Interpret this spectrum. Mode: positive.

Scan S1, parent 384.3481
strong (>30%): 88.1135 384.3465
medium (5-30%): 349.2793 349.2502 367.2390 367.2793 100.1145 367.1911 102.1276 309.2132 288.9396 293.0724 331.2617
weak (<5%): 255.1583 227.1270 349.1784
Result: Ion formula probably C23H46NO3+. Retention 0.8 min.

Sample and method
Species: Mus musculus
Genotype: db/db
Enos background: +/+
Material: plasma
Health: diabetic
Data set: Metabolomics Workbench ST000672 - GNPS - Diabetic Microvascular Plasma/Tissue Comparison (part II)
Accession: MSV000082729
